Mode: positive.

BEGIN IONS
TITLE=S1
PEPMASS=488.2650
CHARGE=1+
67.054 3
81.070 3
93.070 6 C7H9+
95.086 15 C7H11+
107.086 4
120.044 4
121.101 8
132.044 3
137.060 4 C8H9O2+
146.060 11 C9H8NO+
150.055 4 C8H8NO2+
158.060 24 C10H8NO+
172.076 5 C11H10NO+
176.071 12 C10H10NO2+
184.076 9 C12H10NO+
202.086 9 C12H12NO2+
240.138 27 C16H18NO+
258.149 39 C16H20NO2+
259.152 3
300.160 4
318.170 100 C18H24NO4+
319.173 11
392.067 4
392.222 3
448.130 3
452.240 3
470.249 3
488.265 6 C27H38NO7+ precursor
END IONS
Tentative composition C27H38NO7+. Elutes at 6.0 min.

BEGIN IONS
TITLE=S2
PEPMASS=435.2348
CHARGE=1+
67.054 1
81.070 3 C6H9+
93.070 2 C7H9+
95.086 2 C7H11+
107.086 1
109.065 3 C7H9O+
119.086 1
121.101 1
123.117 1
133.101 1
137.060 3 C8H9O2+
139.039 5 C7H7O3+
147.117 1
165.092 1
195.101 1
223.133 4 C13H19O3+
230.154 7
248.165 9
291.196 1
315.193 37 C18H28NaO3+
316.196 5
317.208 2 C18H30NaO3+
375.214 39 C20H32NaO5+
376.217 5
416.210 2
417.096 2
417.213 1
435.235 100 C22H36NaO7+ precursor
END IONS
Tentative composition C22H36NaO7+. Elutes at 6.1 min.

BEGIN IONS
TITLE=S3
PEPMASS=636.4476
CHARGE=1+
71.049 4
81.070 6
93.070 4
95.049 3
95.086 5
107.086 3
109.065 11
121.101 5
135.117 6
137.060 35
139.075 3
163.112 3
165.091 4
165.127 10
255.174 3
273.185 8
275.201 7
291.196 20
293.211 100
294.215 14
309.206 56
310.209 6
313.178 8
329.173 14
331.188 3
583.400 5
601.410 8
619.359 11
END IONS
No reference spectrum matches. Formula: undetermined. Small ions: 165.127 C11H17O+, 137.060 C8H9O2+, 135.117 C10H15+, 109.065 C7H9O+, 81.070 C6H9+. Elutes at 6.1 min.

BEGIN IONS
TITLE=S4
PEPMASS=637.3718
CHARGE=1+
74.060 1
81.070 1
93.070 1
95.086 1
109.065 1
137.060 2 C8H9O2+
150.065 1
244.107 1
291.195 1
293.211 2 C18H29O3+
309.207 1
313.177 23 C18H26NaO3+
314.181 2
315.193 1 C18H28NaO3+
318.300 1
329.172 30 C18H26NaO4+
330.176 5
331.187 3 C18H28NaO4+
345.170 1
347.185 1
355.187 1
465.131 1
467.278 1
619.359 25 C36H52NaO7+
620.363 5
637.371 100 C36H54NaO8+ precursor
END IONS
Likely formula C36H54O8 ([M+Na]+, ion C36H54NaO8+). Elutes at 5.9 min.

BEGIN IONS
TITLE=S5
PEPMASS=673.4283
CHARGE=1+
81.070 1
95.086 1
109.065 1
121.101 1
137.060 2 C8H9O2+
291.195 1
315.193 2 C18H28NaO3+
318.300 1
329.172 1
331.188 4 C18H28NaO4+
333.203 1
347.185 1
347.219 18 C19H32NaO4+
348.223 3
349.198 1
359.172 2
359.674 1
363.120 1
363.214 16 C19H32NaO5+
364.217 2
457.255 1
536.261 2
637.408 2
641.400 1
654.406 2
655.418 32 C37H60NaO8+
656.422 8
673.427 100 C37H62NaO9+ precursor
END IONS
Tentative composition C37H62NaO9+. Elutes at 6.0 min.

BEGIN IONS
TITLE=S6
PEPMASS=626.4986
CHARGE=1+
56.050 1
60.045 51
67.054 1
81.070 2
83.085 1
95.086 2
97.101 1
109.101 1
252.268 1
264.269 2
270.280 2
282.279 14 C18H36NO+
283.283 2
300.290 18 C18H38NO2+
301.293 2
318.300 100 C18H40NO3+
319.303 11
END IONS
Tentative composition C36H68NO7+. Elutes at 5.9 min.

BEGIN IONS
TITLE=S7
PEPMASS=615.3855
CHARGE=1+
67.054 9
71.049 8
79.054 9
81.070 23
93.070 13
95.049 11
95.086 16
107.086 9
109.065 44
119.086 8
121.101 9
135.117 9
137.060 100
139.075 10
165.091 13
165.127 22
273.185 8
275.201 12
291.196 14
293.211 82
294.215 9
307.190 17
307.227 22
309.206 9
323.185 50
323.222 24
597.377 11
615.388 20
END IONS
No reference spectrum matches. Ranked ion formulas (unconfirmed): C31H55N2O10+ (96% of fragment height). The first would be C31H54N2O10 as [M+H]+. Under C31H55N2O10+: main product ions: 323.222 C19H31O4+, 323.185 C18H27O5+, 309.206 C18H29O4+, 307.227 C19H31O3+, 307.190 C18H27O4+, 293.211 C18H29O3+, 291.196 C18H27O3+, 275.201 C18H27O2+, 273.185 C18H25O2+, 165.127 C11H17O+, 165.091 C10H13O2+, 139.075 C8H11O2+, 137.060 C8H9O2+, 135.117 C10H15+, 119.086 C9H11+, 109.065 C7H9O+, 107.086 C8H11+, 95.086 C7H11+, 95.049 C6H7O+, 93.070 C7H9+, 81.070 C6H9+, 79.054 C6H7+, 71.049 C4H7O+, 67.054 C5H7+. Elutes at 6.0 min.

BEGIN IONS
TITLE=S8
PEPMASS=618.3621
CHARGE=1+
67.054 7 C5H7+
69.070 3
81.070 5 C6H9+
93.070 4
95.086 99 C7H11+
96.089 4
109.065 6 C7H9O+
113.096 46 C7H13O+
137.060 12 C8H9O2+
139.075 3
165.091 3
282.149 24 C18H20NO2+
283.152 3
291.196 3
292.155 7 C16H22NO4+
293.211 8 C18H29O3+
298.144 2
300.159 67 C18H22NO3+
301.162 7
307.191 4
309.206 9 C18H29O4+
316.154 6 C18H22NO4+
318.170 100 C18H24NO4+
319.173 10
394.237 3
412.248 4
430.258 11 C25H36NO5+
600.351 12 C34H50NO8+
END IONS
Tentative composition C34H52NO9+. Elutes at 5.9 min.

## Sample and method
Organism or sample type: Alternaria
Acquired on: Q Exactive
Material: fungal culture extract
Time: 3 weeks
Extract: ethyl acetate
Method: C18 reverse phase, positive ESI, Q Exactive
Study: Chemical and Genetic Fungal Diversity
Tags: LCMS, ALTERNARIA
Repository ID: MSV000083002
